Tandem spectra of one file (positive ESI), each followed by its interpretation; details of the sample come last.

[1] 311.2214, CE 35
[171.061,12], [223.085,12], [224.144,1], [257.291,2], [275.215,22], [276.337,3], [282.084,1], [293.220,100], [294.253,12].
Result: Composition C18H31O4+; not identified further. A better scan would help confirm this. Much of the strong signal is not assigned to this ion. tR 2250 s.

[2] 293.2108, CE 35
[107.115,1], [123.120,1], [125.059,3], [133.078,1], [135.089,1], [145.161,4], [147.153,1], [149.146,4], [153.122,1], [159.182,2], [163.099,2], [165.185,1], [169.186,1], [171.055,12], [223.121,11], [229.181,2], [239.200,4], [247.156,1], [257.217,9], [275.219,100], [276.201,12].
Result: Composition C18H29O3+; not identified further. Another ion of the same compound would help confirm this. Much of the strong signal is not assigned to this ion. tR 2250 s.

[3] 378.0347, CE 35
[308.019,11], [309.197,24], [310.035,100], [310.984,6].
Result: Likely inorganic or metal-containing ion. A better scan would help confirm this. Confidence 0.78. tR 2251 s.

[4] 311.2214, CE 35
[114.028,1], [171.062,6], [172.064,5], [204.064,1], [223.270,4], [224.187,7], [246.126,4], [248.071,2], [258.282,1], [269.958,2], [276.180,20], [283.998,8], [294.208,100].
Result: Composition C18H31O4+; not identified further. A better scan would help confirm this. Much of the strong signal is not assigned to this ion. tR 2251 s.

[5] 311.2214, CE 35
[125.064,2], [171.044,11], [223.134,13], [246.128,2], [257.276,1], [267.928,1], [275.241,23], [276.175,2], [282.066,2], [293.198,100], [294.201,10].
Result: Composition C18H31O4+; not identified further. A better scan would help confirm this. Much of the strong signal is not assigned to this ion. tR 2252 s.

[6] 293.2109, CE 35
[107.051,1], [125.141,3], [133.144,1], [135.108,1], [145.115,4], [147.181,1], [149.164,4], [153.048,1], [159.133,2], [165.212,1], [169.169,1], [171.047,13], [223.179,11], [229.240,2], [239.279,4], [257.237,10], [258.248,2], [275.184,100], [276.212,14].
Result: Composition C18H29O3+; not identified further. Another ion of the same compound would help confirm this. Much of the strong signal is not assigned to this ion. tR 2253 s.

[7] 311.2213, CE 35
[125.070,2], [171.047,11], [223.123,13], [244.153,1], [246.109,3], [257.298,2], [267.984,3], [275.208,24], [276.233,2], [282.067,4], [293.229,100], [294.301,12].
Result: Composition C18H31O4+; not identified further. A better scan would help confirm this. Much of the strong signal is not assigned to this ion. tR 2254 s.

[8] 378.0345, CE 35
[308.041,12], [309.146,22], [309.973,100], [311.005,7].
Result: Likely inorganic or metal-containing ion. A better scan would help confirm this. Confidence 0.78. tR 2254 s.

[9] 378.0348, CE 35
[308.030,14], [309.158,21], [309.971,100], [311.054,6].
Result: Likely inorganic or metal-containing ion. A better scan would help confirm this. Confidence 0.78. tR 2256 s.

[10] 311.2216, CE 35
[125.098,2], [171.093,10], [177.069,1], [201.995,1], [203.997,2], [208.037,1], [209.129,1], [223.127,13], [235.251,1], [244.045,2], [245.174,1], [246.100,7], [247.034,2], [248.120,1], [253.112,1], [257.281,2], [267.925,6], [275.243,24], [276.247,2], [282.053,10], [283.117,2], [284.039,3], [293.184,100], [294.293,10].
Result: Composition C18H31O4+; not identified further. A better scan would help confirm this. Much of the strong signal is not assigned to this ion. tR 2256 s.

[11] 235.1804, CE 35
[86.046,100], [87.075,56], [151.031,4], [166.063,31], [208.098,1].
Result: Ion formula probably C14H23N2O+. Confidence 0.61. tR 2257 s.

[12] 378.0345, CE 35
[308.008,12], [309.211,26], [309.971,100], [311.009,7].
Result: Likely inorganic or metal-containing ion. A better scan would help confirm this. Confidence 0.78. tR 2258 s.

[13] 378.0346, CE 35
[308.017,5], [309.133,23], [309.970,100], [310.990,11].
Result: Likely inorganic or metal-containing ion. A better scan would help confirm this. Confidence 0.78. tR 2260 s.

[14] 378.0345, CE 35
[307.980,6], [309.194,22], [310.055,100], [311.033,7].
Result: Likely inorganic or metal-containing ion. A better scan would help confirm this. Confidence 0.78. tR 2262 s.

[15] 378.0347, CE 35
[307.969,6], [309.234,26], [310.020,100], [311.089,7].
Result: Likely inorganic or metal-containing ion. A better scan would help confirm this. Confidence 0.78. tR 2264 s.

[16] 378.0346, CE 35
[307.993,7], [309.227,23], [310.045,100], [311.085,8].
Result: Likely inorganic or metal-containing ion. A better scan would help confirm this. Confidence 0.78. tR 2266 s.

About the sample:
Listed for the study as a whole: Jatropha curcas, blank sample
MS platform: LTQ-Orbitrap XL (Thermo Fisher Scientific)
Sample metadata: dev stage: stage 2; isolate: KDRI2022_SE15_JC0002; organism: Jatropha curcas; tissue: fruit
Title: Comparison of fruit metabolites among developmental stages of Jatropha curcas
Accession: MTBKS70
